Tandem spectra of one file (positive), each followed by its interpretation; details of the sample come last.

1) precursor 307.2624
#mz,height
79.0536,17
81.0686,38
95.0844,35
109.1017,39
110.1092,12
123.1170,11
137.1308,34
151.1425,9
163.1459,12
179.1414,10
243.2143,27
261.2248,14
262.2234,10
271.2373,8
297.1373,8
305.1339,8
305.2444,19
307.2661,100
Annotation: Low-mass fragments fit 95.0844 C7H11+, 79.0536 C6H7+. Eluted at 9.1 min.

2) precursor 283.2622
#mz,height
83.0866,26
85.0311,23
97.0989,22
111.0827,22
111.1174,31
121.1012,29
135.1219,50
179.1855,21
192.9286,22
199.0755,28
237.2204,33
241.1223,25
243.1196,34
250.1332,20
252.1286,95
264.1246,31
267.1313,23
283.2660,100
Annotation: Neutral losses: C2H6O to 237.2204. Eluted at 9.2 min.

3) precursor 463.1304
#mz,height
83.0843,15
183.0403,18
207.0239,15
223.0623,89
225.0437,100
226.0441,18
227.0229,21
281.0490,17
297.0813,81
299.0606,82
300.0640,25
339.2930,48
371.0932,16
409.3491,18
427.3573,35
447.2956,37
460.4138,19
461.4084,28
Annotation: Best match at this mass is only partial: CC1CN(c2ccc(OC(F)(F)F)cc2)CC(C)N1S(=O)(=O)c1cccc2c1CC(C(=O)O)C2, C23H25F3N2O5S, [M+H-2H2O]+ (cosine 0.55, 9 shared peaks). Eluted at 9.1 min.

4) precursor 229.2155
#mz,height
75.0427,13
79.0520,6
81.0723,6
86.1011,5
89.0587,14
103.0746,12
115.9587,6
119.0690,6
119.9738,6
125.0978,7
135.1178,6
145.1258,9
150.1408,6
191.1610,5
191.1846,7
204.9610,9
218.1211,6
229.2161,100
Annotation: Likely formula C14H28O2 ([M+H]+, ion C14H29O2+). Eluted at 9.0 min.

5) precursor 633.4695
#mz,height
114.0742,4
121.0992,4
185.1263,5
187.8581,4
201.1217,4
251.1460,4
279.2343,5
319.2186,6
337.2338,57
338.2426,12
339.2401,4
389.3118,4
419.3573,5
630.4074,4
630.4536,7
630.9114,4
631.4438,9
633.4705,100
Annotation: Best ion formula, uncertain: C36H66NaO7+. This scan alone may not settle the call. Confidence 0.69. Eluted at 9.1 min.
Peaks: 633.4705 C36H66NaO7+ (precursor); 337.2338 C18H34NaO4+

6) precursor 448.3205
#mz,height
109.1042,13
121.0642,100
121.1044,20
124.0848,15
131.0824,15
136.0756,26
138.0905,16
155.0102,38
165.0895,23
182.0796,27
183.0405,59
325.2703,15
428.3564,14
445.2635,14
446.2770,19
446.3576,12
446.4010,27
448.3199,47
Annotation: Low-mass fragments fit 138.0905 C8H12NO+, 136.0756 C8H10NO+, 121.0642 C8H9O+. Possible markers: 136.0756 (tyrosine immonium). Eluted at 9.1 min.

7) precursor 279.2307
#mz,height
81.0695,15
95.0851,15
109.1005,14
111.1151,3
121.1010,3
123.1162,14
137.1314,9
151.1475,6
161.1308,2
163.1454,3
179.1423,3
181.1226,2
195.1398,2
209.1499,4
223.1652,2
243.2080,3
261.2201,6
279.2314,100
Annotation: Likely the lipid FA 18:3 (C18H30O2, [M+H]+). Confidence 0.79. Eluted at 8.9 min.
Peaks: 279.2314 C18H31O2+ (precursor); 261.2201 C18H29O+ (H2O lost); 179.1423 C12H19O+ (C6H12O lost); 161.1308 C12H17+ (C6H14O2 lost); 151.1475 C11H19+ (C7H12O2 lost); 137.1314 C10H17+ (C8H14O2 lost); 123.1162 C9H15+ (C9H16O2 lost); 121.1010 C9H13+ (C9H18O2 lost); 109.1005 C8H13+ (C10H18O2 lost); 95.0851 C7H11+ (C11H20O2 lost); 81.0695 C6H9+ (C12H22O2 lost)

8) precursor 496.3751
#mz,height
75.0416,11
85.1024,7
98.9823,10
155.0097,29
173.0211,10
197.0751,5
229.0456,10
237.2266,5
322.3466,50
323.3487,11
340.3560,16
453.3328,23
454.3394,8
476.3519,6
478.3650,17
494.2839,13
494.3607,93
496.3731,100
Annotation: Ion formula C25H55NO6P+; adduct and structure open. This scan alone may not settle the call. Eluted at 9.3 min.

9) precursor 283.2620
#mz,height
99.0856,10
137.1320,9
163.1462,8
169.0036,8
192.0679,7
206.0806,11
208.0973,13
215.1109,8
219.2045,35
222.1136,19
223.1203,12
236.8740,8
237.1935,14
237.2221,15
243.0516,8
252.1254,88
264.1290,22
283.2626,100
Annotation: Best ion formula, uncertain: C18H35O2+. Some main peaks are unassigned, so the spectrum may be mixed. Eluted at 9.2 min.

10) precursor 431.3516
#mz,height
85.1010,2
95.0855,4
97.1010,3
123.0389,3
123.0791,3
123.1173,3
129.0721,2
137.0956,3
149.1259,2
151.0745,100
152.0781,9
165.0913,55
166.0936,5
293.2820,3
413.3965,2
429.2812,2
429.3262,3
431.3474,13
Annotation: Likely formula C28H46O3 ([M+H]+, ion C28H47O3+). This scan alone may not settle the call. Confidence 0.79. Eluted at 9.1 min.
Peaks: 431.3474 C28H47O3+ (precursor); 151.0745 C9H11O2+
Candidates for C28H46O3 [M+H]+, with the chance of each: Cc1c(O)cc2c(c1C)OC(C)(CCCC(C)CCCC(C)CCCC(C)C=O)CC2 (in silico) (6%); Cc1c(O)cc2c(c1C)OC(C)(CCCC(C)CCCC(C)CCCC(C)C)CC2=O (3%); Cc1c(O)cc2c(c1C)OC(C)(CCCC(C)CCCC(C)CCC1OC1(C)C)CC2 (in silico) (3%); something else (88%)

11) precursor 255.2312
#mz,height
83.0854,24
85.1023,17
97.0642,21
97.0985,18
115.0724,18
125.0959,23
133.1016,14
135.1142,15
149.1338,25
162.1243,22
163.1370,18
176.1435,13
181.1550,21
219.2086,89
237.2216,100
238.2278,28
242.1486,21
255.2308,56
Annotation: Ion formula C16H31O2+; adduct and structure open. Eluted at 9.2 min.

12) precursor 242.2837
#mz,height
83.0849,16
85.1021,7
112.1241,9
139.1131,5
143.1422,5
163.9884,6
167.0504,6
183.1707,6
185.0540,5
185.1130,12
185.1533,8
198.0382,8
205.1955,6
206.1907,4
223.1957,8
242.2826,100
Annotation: Ion formula C16H36N+; adduct and structure open. Eluted at 9.1 min.

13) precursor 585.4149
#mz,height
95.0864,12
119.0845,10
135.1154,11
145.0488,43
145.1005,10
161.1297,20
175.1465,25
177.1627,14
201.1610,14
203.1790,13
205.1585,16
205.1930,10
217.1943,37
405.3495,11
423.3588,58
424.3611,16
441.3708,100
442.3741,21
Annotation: Best ion formula, uncertain: C36H57O6+. Confidence 0.86. Eluted at 9.0 min.
Peaks: 441.3708 C30H49O2+ (C6H8O4 lost); 423.3588 C30H47O+ (C6H10O5 lost); 405.3495 C30H45+ (C6H12O6 lost); 217.1943 C16H25+; 205.1585 C14H21O+; 203.1790 C15H23+; 177.1627 C13H21+; 175.1465 C13H19+; 145.1005 C11H13+; 145.0488 C6H9O4+; 135.1154 C10H15+; 119.0845 C9H11+

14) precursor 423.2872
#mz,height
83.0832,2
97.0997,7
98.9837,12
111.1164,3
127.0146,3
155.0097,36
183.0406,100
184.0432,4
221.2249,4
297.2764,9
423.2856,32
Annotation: Formula candidates: C21H44O6P+ (81% of fragment height). Eluted at 9.2 min.

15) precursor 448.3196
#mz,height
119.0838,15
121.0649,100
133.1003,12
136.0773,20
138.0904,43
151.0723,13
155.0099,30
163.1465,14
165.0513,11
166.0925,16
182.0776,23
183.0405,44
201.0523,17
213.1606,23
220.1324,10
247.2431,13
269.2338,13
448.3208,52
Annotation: Best ion formula, uncertain: C30H42NO2+. Eluted at 9.1 min.

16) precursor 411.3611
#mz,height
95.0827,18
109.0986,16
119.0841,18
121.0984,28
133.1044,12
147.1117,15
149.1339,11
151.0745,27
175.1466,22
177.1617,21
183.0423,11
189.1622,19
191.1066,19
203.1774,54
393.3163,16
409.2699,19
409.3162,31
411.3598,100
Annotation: Best ion formula, uncertain: C29H47O+. Some main peaks are unassigned, so the spectrum may be mixed. Eluted at 9.2 min.

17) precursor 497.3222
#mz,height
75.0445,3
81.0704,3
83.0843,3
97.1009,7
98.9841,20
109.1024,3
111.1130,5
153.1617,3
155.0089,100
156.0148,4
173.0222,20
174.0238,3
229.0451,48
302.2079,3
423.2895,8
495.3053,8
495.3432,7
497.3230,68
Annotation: Likely the lipid LPG O-18:1 (C24H49O8P, [M+H]+). Confidence 0.88. Eluted at 9.0 min.
Peaks: 497.3230 C24H50O8P+ (precursor); 229.0451 C6H14O7P+; 155.0089 C3H8O5P+; 98.9841 H4O4P+; 97.1009 C7H13+

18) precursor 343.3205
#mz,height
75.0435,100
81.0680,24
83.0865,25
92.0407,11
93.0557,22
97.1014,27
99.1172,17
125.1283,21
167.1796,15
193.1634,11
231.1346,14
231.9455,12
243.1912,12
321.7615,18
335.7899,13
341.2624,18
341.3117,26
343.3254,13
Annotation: Tentatively the lipid MG O-18:1 (C21H42O3, [M+H]+). Eluted at 9.2 min.

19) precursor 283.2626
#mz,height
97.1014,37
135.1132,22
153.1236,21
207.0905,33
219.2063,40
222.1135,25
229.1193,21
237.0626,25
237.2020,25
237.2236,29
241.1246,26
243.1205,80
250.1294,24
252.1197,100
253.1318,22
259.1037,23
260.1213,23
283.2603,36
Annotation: Best ion formula, uncertain: C18H35O2+. Some main peaks are unassigned, so the spectrum may be mixed. Eluted at 9.2 min.

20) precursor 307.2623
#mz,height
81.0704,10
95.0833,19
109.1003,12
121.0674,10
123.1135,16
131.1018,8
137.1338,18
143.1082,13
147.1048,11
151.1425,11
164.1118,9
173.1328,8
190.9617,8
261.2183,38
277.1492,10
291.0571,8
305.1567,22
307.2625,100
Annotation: Best ion formula, uncertain: C20H35O2+. Eluted at 9.1 min.

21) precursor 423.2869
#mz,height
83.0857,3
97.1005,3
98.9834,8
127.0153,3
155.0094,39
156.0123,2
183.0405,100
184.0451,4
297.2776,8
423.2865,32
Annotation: Formula candidates: C21H44O6P+ (80% of fragment height). Eluted at 9.2 min.

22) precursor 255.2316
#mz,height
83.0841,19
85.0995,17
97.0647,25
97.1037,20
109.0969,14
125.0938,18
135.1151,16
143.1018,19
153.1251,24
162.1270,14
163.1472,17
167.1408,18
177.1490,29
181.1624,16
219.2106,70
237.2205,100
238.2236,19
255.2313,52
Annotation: Ion formula C16H31O2+; adduct and structure open. This scan alone may not settle the call. Eluted at 9.2 min.

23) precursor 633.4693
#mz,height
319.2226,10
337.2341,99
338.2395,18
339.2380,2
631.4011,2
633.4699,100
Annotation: Likely formula C36H66O7 ([M+Na]+, ion C36H66NaO7+). Confidence 0.71. Eluted at 9.1 min.
Peaks: 633.4699 C36H66NaO7+ (precursor); 319.2226 C18H32NaO3+
Candidates for C36H66O7 [M+Na]+, with the chance of each: CCCCCC=CCC(O)C(O)CCCCCCCC(=O)OC(CCCCCCCC(=O)O)C(O)CC=CCCCCC (in silico) (6%); CCCCCC=CCC(O)C(O)CCCCCCCC(=O)OC(CC=CCCCCC)C(O)CCCCCCCC(=O)O (in silico) (3%); CCCCCCC(O)CC=CCCCCCCC(O)C(=O)OC(CCCCCCC=CCC(O)CCCCCC)C(=O)O (in silico) (3%); something else (88%)

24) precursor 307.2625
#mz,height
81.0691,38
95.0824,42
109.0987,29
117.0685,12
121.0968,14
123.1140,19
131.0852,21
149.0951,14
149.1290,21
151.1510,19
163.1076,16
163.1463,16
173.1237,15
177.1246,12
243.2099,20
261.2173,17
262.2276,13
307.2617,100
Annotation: Ion formula C20H35O2+; adduct and structure open. Eluted at 9.1 min.

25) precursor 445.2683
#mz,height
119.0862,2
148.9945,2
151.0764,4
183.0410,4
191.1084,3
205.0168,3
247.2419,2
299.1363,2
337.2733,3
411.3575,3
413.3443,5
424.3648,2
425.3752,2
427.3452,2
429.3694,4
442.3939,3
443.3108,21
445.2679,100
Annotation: No annotation. Eluted at 9.3 min.

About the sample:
Organism: Mus musculus
Acquired on: maXis
Material: feces
Treatment: saline, Streptococcus
Study: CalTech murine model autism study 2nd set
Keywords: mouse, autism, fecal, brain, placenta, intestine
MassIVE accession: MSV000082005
